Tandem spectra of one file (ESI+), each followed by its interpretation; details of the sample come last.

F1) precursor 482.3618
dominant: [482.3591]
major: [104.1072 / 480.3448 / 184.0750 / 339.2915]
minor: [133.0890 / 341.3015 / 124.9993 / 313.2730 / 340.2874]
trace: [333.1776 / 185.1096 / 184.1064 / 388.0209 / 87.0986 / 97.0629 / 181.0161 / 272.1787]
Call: Composition C24H53NO6P+; not identified further. This scan alone may not settle the call. Eluted at 6.6 min.

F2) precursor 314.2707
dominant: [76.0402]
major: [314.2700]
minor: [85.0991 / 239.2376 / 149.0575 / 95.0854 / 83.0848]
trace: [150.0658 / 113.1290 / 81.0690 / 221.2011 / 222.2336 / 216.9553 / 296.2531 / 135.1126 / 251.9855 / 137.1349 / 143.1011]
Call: Tentatively N-palmitoylglycine, CCCCCCCCCCCCCCCC(=O)NCC(=O)O or a related isomer (C18H35NO3, [M+H]+). Class: Carboxylic acids and derivatives. This scan alone may not settle the call. Eluted at 6.7 min.
Peak assignments: 76.0402 C2H6NO2+ | 81.0690 C6H9+ | 83.0848 C6H11+ | 95.0854 C7H11+ | 239.2376 C16H31O+ loss of C2H5NO2 | 314.2700 precursor
Candidates for C18H35NO3 [M+H]+, with the chance of each: N-palmitoylglycine, CCCCCCCCCCCCCCCC(=O)NCC(=O)O 0.52 | not listed 0.48

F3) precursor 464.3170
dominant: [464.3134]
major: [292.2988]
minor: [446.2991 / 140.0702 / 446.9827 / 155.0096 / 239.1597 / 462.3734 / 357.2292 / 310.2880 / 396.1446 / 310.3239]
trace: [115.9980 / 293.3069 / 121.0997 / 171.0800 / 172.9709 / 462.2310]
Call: Composition C23H47NO6P+; not identified further. This scan alone may not settle the call. Eluted at 6.4 min.

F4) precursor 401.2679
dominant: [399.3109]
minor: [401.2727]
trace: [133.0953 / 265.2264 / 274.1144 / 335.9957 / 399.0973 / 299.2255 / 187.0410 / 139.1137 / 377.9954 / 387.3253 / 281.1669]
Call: Ion formula probably C23H38NaO4+. Another ion of the same compound would help confirm this. Some main peaks are unassigned, so the spectrum may be mixed. Eluted at 6.7 min.

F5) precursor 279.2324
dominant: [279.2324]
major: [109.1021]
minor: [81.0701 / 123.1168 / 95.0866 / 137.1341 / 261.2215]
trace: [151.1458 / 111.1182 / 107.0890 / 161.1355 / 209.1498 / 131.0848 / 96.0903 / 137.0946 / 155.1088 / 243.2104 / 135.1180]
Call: Composition C18H31O2+; not identified further. Class: Fatty Acyls. Eluted at 6.8 min.
Peak assignments: 81.0701 C6H9+ | 95.0866 C7H11+ | 109.1021 C8H13+ | 111.1182 C8H15+ | 123.1168 C9H15+ | 131.0848 C10H11+ | 135.1180 C10H15+ | 137.1341 C10H17+ | 243.2104 C18H27+ loss of 2 H2O | 261.2215 C18H29O+ loss of H2O | 279.2324 precursor

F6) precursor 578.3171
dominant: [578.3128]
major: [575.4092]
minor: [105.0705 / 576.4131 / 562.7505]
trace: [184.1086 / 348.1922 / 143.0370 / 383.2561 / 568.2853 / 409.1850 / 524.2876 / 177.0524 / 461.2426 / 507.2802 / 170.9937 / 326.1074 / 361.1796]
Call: Mass differences fit 3 H2O to 524.2876. By mass alone: 105.0705 C8H9+. Eluted at 6.6 min.

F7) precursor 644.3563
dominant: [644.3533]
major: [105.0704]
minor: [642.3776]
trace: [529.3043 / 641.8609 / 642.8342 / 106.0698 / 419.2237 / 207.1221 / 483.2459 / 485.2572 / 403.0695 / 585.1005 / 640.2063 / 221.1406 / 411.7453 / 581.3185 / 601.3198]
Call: By mass alone: 105.0704 C8H9+. Eluted at 6.6 min.

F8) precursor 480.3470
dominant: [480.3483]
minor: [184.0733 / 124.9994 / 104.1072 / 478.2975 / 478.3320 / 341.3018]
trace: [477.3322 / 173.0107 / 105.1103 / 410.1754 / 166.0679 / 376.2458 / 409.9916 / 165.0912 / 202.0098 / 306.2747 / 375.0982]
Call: Tentatively the lipid LPC O-16:1 (C24H50NO6P, [M+H]+). Eluted at 6.5 min.

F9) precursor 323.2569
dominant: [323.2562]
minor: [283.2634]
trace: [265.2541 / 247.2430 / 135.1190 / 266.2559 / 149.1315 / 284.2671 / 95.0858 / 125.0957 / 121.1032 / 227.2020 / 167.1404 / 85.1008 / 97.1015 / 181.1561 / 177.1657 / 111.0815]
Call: Ion formula probably C18H36NaO3+. Eluted at 6.3 min.
Peak assignments: 85.1008 C6H13+ | 95.0858 C7H11+ | 97.1015 C7H13+ | 111.0815 C7H11O+ | 125.0957 C8H13O+ | 167.1404 C9H20NaO+ | 177.1657 C13H21+ | 181.1561 C10H22NaO+ | 227.2020 C14H27O2+ loss of C4H9NaO | 247.2430 C18H31+ loss of H5NaO3 | 265.2541 C18H33O+ loss of H3NaO2 | 283.2634 C18H35O2+ loss of HNaO | 323.2562 precursor

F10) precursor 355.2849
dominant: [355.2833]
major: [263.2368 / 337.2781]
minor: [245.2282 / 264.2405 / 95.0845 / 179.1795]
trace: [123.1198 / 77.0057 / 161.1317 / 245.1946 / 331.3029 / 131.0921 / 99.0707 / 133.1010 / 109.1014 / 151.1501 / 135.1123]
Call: Likely the lipid MG 18:2 (C21H38O4, [M+H]+). Eluted at 6.7 min.

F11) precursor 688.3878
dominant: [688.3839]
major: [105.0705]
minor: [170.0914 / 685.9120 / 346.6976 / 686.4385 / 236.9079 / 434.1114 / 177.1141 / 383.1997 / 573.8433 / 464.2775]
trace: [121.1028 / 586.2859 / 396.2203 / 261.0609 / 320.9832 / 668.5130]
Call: By mass alone: 121.1028 C9H13+, 105.0705 C8H9+. Eluted at 6.5 min.

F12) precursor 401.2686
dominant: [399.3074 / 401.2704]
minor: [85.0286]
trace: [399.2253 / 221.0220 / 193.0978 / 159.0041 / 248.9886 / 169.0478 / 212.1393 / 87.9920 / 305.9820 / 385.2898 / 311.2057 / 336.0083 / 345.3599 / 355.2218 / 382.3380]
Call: Ion formula probably C23H38NaO4+. Another ion of the same compound would help confirm this. Eluted at 6.7 min.

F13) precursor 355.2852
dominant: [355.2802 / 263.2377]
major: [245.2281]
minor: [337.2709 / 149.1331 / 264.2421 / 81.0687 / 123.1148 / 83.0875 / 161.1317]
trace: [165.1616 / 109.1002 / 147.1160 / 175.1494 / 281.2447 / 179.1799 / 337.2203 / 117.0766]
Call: Tentative formulas, best first: C21H39O4+ (43% of fragment height). Top candidate: [M+H]+ of C21H38O4. Under C21H39O4+: assigned ions: 263.2377 C18H31O+, 245.2281 C18H29+, 179.1799 C13H23+, 175.1494 C13H19+, 161.1317 C12H17+, 149.1331 C11H17+. Eluted at 6.8 min.

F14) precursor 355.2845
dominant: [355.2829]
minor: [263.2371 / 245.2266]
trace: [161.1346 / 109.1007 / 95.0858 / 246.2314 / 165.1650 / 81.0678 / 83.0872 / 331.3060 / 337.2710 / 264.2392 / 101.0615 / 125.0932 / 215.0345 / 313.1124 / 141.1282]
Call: Likely the lipid MG 18:2 (C21H38O4, [M+H]+). Eluted at 6.8 min.
Peak assignments: 95.0858 C7H11+ | 109.1007 C8H13+ | 141.1282 C9H17O+ | 165.1650 C12H21+ | 245.2266 C18H29+ | 263.2371 C18H31O+ loss of C3H8O3 | 355.2829 precursor

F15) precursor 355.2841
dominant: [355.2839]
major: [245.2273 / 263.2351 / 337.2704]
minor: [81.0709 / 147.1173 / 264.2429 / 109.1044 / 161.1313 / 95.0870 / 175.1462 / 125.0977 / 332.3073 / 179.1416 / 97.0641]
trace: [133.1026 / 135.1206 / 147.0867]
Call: Tentatively the lipid MG 18:2 (C21H38O4, [M+H]+). Eluted at 6.7 min.

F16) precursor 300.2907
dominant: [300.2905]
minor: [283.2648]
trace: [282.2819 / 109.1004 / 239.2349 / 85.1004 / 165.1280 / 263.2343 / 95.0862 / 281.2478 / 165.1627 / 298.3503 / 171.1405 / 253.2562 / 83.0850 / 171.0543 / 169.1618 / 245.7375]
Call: Tentatively Palmitoylethanolamide, CCCCCCCCCCCCCCCC(=O)NCCO or a related isomer (C18H37NO2, [M+H]+). Eluted at 6.6 min.
Peak assignments: 83.0850 C6H11+ | 85.1004 C6H13+ | 95.0862 C7H11+ | 109.1004 C8H13+ | 165.1280 C11H17O+ | 282.2819 C18H36NO+ loss of H2O | 283.2648 C18H35O2+ loss of NH3 | 300.2905 precursor
Candidates for C18H37NO2 [M+H]+, with the chance of each: Palmitoylethanolamide, CCCCCCCCCCCCCCCC(=O)NCCO 0.26 | not listed 0.74

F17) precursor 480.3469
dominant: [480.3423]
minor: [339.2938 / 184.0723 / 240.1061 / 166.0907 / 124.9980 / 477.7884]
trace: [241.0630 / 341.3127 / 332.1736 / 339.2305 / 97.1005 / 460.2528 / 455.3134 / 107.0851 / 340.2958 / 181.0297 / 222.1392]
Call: Ion formula probably C24H51NO6P+. Eluted at 6.4 min.

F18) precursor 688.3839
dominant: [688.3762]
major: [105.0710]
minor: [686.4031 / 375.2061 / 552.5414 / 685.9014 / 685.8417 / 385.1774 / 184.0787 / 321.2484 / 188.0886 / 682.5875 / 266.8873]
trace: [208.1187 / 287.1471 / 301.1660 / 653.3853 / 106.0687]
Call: By mass alone: 105.0710 C8H9+. Eluted at 6.6 min.

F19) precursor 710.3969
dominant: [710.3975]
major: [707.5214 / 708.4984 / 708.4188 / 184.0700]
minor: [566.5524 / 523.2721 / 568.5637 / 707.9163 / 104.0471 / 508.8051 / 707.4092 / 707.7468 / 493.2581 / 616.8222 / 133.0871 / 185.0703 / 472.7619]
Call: By mass alone: 133.0871 C6H13O3+. Eluted at 6.6 min.

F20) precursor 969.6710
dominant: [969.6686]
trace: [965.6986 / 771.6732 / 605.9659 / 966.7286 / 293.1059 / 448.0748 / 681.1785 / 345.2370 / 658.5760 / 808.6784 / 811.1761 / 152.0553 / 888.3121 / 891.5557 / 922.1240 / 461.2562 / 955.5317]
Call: Composition C48H98NaO17+; not identified further. Another ion of the same compound would help confirm this. Eluted at 6.4 min.

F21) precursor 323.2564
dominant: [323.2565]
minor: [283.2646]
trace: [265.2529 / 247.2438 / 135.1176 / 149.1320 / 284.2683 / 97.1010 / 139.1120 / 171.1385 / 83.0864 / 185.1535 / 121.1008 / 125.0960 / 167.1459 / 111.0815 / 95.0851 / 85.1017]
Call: Ion formula probably C18H36NaO3+. Eluted at 6.3 min.
Peak assignments: 83.0864 C6H11+ | 85.1017 C6H13+ | 95.0851 C7H11+ | 97.1010 C7H13+ | 111.0815 C7H11O+ | 121.1008 C9H13+ | 125.0960 C8H13O+ | 135.1176 C10H15+ | 139.1120 C9H15O+ | 149.1320 C11H17+ | 171.1385 C10H19O2+ | 185.1535 C11H21O2+ | 247.2438 C18H31+ loss of H5NaO3 | 283.2646 C18H35O2+ loss of HNaO | 323.2565 precursor

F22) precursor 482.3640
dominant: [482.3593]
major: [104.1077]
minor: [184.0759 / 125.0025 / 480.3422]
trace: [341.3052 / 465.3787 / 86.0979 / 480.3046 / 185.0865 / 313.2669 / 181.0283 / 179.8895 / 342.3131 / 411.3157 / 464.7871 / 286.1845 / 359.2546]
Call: Composition C24H53NO6P+; not identified further. This scan alone may not settle the call. Eluted at 6.6 min.

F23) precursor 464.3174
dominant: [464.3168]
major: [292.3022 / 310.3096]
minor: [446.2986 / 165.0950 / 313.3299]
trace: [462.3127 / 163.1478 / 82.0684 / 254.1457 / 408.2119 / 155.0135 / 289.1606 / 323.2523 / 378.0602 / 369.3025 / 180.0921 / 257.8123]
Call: Composition C23H47NO6P+; not identified further. This scan alone may not settle the call. Eluted at 6.5 min.

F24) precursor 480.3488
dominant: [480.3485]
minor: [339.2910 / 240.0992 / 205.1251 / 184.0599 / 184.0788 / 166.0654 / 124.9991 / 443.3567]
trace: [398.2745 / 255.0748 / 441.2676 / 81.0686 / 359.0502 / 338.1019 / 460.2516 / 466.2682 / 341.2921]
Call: Ion formula probably C24H51NO6P+. This scan alone may not settle the call. Eluted at 6.5 min.

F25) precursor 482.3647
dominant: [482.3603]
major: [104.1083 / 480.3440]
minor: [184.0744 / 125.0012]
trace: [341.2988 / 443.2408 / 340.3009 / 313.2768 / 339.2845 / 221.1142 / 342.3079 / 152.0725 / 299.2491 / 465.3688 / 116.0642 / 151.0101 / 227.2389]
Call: Likely the lipid LPC O-16:0 (C24H52NO6P, [M+H]+). This scan alone may not settle the call. Eluted at 6.6 min.
Peak assignments: 104.1083 C5H14NO+ | 125.0012 C2H6O4P+ | 184.0744 C5H15NO4P+ | 227.2389 C15H31O+ | 482.3603 precursor

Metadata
Source: Homo sapiens
Mass spectrometer: impact
Preparation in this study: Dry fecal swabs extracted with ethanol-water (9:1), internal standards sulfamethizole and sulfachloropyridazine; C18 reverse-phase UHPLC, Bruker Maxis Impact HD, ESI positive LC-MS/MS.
Extract: ethanol-water (9:1)
Clinical group: healthy
Method: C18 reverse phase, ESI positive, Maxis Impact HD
Material: feces
Time: day 6
Title: Malawi Legume Study
MassIVE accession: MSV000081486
